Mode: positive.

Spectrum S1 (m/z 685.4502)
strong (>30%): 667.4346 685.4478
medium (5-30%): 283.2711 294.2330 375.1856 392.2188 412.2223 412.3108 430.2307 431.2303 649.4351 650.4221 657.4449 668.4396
Losses from the precursor: H2O to 667.4346. tR 1228 s.

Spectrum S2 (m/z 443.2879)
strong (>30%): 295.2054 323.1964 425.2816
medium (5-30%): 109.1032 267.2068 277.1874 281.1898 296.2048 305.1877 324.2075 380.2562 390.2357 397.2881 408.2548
Not annotated. tR 1228 s.

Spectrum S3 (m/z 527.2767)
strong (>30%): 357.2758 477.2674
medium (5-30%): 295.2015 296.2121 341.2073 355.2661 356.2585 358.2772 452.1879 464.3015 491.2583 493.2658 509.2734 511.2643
Unknown. tR 1230 s.

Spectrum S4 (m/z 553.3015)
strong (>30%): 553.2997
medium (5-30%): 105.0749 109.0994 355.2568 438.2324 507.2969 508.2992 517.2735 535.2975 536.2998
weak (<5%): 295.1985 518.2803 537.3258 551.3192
Losses from the precursor: 2 H2O to 517.2735, CH2O2 to 507.2969. tR 1238 s.

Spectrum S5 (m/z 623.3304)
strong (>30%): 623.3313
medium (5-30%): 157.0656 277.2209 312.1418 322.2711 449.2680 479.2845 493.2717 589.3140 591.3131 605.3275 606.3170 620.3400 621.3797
Unassigned. tR 1257 s.

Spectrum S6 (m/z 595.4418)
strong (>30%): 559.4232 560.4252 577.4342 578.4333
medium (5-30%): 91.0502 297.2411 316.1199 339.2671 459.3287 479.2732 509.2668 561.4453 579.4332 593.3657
Tentative formulas, best first: C32H59N4O6+, score 0.26; C30H64N2O7P+, score 0.25. tR 1269 s.

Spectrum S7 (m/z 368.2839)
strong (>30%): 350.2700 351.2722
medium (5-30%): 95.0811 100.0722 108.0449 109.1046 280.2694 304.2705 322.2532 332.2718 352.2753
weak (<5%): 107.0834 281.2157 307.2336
Losses from the precursor: H2O to 350.2700. Tentative formulas, best first: C21H38NO4+, score 0.55. If right, neutral C21H37NO4, [M+H]+. Assuming C21H38NO4+: main product ions: 350.2700 C21H36NO3+, 108.0449 C6H6NO+, 107.0834 C8H11+. tR 1272 s.

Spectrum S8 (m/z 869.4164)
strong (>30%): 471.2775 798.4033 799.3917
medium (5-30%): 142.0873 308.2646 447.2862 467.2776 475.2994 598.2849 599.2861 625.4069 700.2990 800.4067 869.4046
By mass alone: 142.0873 C7H12NO2+. tR 1281 s.

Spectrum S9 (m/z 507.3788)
strong (>30%): 471.3571 [C29H47N2O3+ loss of 2 H2O]
medium (5-30%): 107.0866 [C8H11+] 322.2714 [C20H36NO2+] 339.2594 [C19H35N2O3+] 472.3592 489.3674 [C29H49N2O4+ loss of H2O]
weak (<5%): 95.0772 105.0682 119.0832 321.2579 361.2590 490.3726 493.3044 505.3303
C29H51N2O5+; most likely C29H50N2O5 as [M+H]+. No structure assigned. Likely class: Steroids and steroid derivatives. Confidence 0.81. tR 1281 s.

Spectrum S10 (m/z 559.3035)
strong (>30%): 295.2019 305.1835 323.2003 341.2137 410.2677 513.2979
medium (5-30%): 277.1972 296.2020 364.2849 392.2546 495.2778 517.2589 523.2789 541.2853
Losses from the precursor: 2 H2O to 523.2789, CH2O2 to 513.2979. Tentative formulas, best first: C30H43N2O8+, score 0.31. tR 1283 s.

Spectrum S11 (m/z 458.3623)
strong (>30%): 422.3416 [C29H44NO+ loss of 2 H2O] 440.3455 [C29H46NO2+ loss of H2O]
medium (5-30%): 105.0666 121.1103 294.2390 [C18H32NO2+] 320.2538 [C20H34NO2+] 423.3494 438.2679 441.3522 456.3243
weak (<5%): 98.0566 135.1126 364.2680 455.3217
Tentative composition C29H48NO3+. Confidence 0.77. tR 1283 s.

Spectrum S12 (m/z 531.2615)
strong (>30%): 477.2744 [C29H37N2O4+ loss of H3ClO] 531.2612 [precursor]
medium (5-30%): 109.1008 [C8H13+] 279.1737 409.2481 441.2564 [C28H38ClO2+ loss of CH2N2O3] 442.2451 459.2636 460.2654 478.2742 495.2643 513.2497 [C29H38ClN2O4+ loss of H2O] 514.2546 515.2477
C29H40ClN2O5+; most likely C29H39ClN2O5 as [M+H]+. No structure assigned. Confidence 0.85. tR 1285 s.
Chance of each structure for C29H39ClN2O5 [M+H]+: 0.12 Capsimycin D, CCC1C(C)CC2C3CC4C=CC(O)=C5C(=O)NC(CCCNC(=O)C=CCC4C3C(O)C(Cl)C12)C5=O; 0.11 pactamide F, CCC1CC2CC3C4CC=CC(=O)NCCCC5NC(=O)C(=C5O)C(=O)C=CC4CCC3C2C1(O)CCl; 0.77 other

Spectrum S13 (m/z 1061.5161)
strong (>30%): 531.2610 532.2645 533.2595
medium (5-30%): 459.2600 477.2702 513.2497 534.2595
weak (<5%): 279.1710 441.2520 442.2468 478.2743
Tentative composition C58H79Cl2N4O10+. This ion alone may not settle the call. Much of the strong signal is not assigned to this ion. tR 1286 s.

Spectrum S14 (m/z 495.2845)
strong (>30%): 477.2724 [C29H37N2O4+ loss of H2O] 478.2775
medium (5-30%): 130.0356 263.1745 [C15H23N2O2+] 281.1895 [C20H25O+] 282.1927 322.2639 409.2435 [C25H33N2O3+ loss of C4H6O2] 442.2372 [C29H32NO3+ loss of 2 H2O + NH3] 449.2899 450.2755 459.2662 [C29H35N2O3+ loss of 2 H2O] 460.2454 [C29H34NO4+ loss of H2O + NH3] 479.2872
Tentative composition C29H39N2O5+. Confidence 0.57. tR 1286 s.

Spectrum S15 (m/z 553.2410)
strong (>30%): 517.2667 [C29H38N2NaO5+ loss of HCl] 518.2758 553.2452 [precursor]
medium (5-30%): 499.2566 500.2548 [C29H39ClNO4+ loss of NNaO]
weak (<5%): 322.2744 519.2620 533.2448 536.3170 551.3050
C29H39ClN2NaO5+; most likely C29H39ClN2O5 as [M+Na]+. No structure assigned. This ion alone may not settle the call. Confidence 0.78. tR 1287 s.

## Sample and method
Sample origin: Bacillus subtilis
MS platform: micrOTOF-Q II
Insecticidal activity class: C
Material: bacterial culture extract
Extract: ethyl acetate
Medium: A1 liquid medium
Method: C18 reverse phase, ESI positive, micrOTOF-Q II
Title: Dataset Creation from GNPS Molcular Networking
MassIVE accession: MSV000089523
